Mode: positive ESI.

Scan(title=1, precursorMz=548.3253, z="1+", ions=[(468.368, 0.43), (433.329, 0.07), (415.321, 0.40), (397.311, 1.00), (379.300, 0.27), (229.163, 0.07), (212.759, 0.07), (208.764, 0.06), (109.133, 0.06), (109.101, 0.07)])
Ion formula C27H50NO8S+; adduct and structure open. Elutes at 13.5 min. Collision energy 30.

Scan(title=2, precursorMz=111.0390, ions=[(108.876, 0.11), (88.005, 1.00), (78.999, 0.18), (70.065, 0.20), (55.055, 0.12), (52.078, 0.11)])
Formula: undetermined. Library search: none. The spectrum may be mixed. Elutes at 13.5 min. Collision energy 30.

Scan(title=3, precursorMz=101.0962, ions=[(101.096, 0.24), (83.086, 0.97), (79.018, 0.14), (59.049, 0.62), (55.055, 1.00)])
C6H13O+; most likely C6H12O as [M+H]+. No structure assigned. Elutes at 13.5 min. Collision energy 30.
Annotated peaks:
- 55.055 C4H7+
- 59.049 C3H7O+
- 83.086 C6H11+
- 101.096 C6H13O+ (precursor)

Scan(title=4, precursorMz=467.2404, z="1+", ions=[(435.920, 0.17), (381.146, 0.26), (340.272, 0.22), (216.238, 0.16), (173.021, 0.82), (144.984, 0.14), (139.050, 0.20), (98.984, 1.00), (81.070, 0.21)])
Low-mass fragments fit 139.050 C6H7N2O2+, 81.070 C6H9+. Formula: undetermined. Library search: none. Elutes at 13.6 min. Collision energy 30.

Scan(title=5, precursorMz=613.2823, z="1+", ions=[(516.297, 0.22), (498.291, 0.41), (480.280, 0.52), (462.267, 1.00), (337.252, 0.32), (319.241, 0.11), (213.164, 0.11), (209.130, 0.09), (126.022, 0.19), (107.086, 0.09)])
Ion formula C26H49N2O10S2+; adduct and structure open. Class: Steroids and steroid derivatives. Elutes at 13.6 min. Collision energy 30.
Annotated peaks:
- 107.086 C8H11+
- 126.022 C2H8NO3S+
- 213.164 C16H21+
- 480.280 C22H42NO10+
- 498.291 C23H48NO6S2+

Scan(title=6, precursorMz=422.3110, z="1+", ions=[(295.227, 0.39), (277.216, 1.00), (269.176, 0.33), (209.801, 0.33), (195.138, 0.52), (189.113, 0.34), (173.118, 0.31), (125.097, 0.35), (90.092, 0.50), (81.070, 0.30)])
Ion formula C21H44NO7+; adduct and structure open. Class: Fatty Acyls. A better scan would help confirm this. Elutes at 13.6 min. Collision energy 30.
Annotated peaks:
- 81.070 C6H9+
- 125.097 C8H13O+
- 173.118 C9H17O3+
- 189.113 C9H17O4+
- 195.138 C12H19O2+
- 277.216 C18H29O2+
- 295.227 C18H31O3+

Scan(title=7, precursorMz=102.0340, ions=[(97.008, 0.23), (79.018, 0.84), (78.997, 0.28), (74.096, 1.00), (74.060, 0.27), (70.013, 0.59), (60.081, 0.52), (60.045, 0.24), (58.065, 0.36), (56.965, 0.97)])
Formula: undetermined. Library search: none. The spectrum may be mixed. Elutes at 13.6 min. Collision energy 30.

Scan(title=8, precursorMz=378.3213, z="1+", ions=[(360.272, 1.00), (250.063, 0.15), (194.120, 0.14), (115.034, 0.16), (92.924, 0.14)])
Best ion formula, uncertain: C20H44NO5+. A better scan would help confirm this. Much of the strong signal is not assigned to this ion. Elutes at 13.6 min. Collision energy 30.

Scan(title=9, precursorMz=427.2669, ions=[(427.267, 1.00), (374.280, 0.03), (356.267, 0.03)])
Best ion formula, uncertain: C21H40NaO7+. Another ion of the same compound would help confirm this. Elutes at 13.7 min. Collision energy 30.

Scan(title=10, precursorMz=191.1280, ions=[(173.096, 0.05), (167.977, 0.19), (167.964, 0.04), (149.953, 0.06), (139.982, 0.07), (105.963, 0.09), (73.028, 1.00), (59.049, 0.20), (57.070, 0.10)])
C9H19O4+; most likely C9H18O4 as [M+H]+. No structure assigned. Elutes at 13.7 min. Collision energy 30.
Annotated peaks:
- 57.070 C4H9+
- 59.049 C3H7O+
- 73.028 C3H5O2+
Chance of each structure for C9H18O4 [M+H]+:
- 2-(2-butoxyethoxy)ethyl formate, CCCCOCCOCCOC=O (13%)
- none of these (87%)

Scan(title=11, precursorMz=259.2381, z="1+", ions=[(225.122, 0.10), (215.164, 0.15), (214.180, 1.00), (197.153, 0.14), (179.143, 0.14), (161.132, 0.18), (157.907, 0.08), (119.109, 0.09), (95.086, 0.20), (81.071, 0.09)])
Best ion formula, uncertain: C14H31N2O2+. A better scan would help confirm this. Elutes at 13.7 min. Collision energy 30.
Annotated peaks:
- 95.086 C7H11+
- 214.180 C12H24NO2+

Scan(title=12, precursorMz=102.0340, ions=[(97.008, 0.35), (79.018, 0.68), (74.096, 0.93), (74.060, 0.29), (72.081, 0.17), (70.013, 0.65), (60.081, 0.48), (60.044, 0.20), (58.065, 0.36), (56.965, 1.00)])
Formula: undetermined. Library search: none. The spectrum may be mixed. Elutes at 13.8 min. Collision energy 30.

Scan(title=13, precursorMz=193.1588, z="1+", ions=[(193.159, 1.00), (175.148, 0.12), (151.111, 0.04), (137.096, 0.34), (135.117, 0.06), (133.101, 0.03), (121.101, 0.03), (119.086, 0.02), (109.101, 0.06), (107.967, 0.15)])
C13H21O+; most likely C13H20O as [M+H]+. No structure assigned. Elutes at 13.8 min. Collision energy 30.
Annotated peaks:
- 109.101 C8H13+
- 119.086 C9H11+
- 121.101 C9H13+
- 133.101 C10H13+
- 135.117 C10H15+
- 137.096 C9H13O+
- 151.111 C10H15O+
- 175.148 C13H19+
- 193.159 C13H21O+ (precursor)
Chance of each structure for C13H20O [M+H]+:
- Ionone, CC(=O)C=CC1C(C)=CCCC1(C)C (28%)
- 3,5,5-trimethyl-6-(2-methylprop-1-enyl)cyclohex-3-en-1-one, CC(C)=CC1C(=O)CC(C)=CC1(C)C (4%)
- none of these (68%)

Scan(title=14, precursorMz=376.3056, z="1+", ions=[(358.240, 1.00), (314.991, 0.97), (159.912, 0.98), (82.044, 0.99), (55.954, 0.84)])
Best ion formula, uncertain: C20H42NO5+. A better scan would help confirm this. Much of the strong signal is not assigned to this ion. Elutes at 13.8 min. Collision energy 30.

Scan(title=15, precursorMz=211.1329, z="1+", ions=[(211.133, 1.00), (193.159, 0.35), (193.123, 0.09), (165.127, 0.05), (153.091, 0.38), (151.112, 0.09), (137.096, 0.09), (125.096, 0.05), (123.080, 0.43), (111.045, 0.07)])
C12H19O3+; most likely C12H18O3 as [M+H]+. No structure assigned. Elutes at 13.8 min. Collision energy 30.
Annotated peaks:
- 111.045 C6H7O2+
- 123.080 C8H11O+
- 125.096 C8H13O+
- 137.096 C9H13O+
- 151.112 C10H15O+
- 153.091 C9H13O2+
- 165.127 C11H17O+
- 193.123 C12H17O2+
- 211.133 C12H19O3+ (precursor)

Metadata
MS platform: Thermo Q Exactive Orbitrap
Preparation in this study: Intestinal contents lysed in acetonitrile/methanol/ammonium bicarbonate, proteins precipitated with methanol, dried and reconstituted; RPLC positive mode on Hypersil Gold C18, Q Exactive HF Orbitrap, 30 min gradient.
Run type: pooled QC
Run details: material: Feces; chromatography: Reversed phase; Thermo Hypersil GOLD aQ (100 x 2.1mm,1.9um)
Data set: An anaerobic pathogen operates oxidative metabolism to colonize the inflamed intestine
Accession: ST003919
